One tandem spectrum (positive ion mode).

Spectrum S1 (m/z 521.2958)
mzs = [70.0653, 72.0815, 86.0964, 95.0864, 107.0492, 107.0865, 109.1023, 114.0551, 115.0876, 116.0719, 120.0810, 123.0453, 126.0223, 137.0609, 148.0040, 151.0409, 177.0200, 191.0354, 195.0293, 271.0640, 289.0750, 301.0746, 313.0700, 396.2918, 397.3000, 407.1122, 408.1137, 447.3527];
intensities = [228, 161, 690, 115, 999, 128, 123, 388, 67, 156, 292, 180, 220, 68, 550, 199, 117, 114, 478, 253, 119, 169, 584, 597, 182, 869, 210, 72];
Low-mass fragments fit 120.0810 C8H10N+, 115.0876 C5H11N2O+, 114.0551 C5H8NO2+, 109.1023 C8H13+, 107.0865 C8H11+, 95.0864 C7H11+, 86.0964 C5H12N+, 72.0815 C4H10N+, 70.0653 C4H8N+. RT 3.2 min.

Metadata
Organism or sample type: Mus musculus
Acquired on: Q-Exactive
Study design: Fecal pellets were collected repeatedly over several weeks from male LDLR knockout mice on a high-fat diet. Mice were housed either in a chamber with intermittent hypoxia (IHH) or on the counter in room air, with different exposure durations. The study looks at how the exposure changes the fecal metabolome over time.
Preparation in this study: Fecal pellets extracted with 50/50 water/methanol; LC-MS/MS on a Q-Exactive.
Extract: 50/50 water/methanol
Latitude and longitude as deposited: 32.84 N, 117.26 W
Cage: 9
Dose: 4 weeks
Time: collection 8
Medium: high-fat diet
Treatment: intermittent hypoxia (IHH)
Material: feces
Genotype: LDLR knockout
Setting: In chamber
Study: Mouse Fecal Metabolites
Keywords: Mouse, Fecal, Feces
Repository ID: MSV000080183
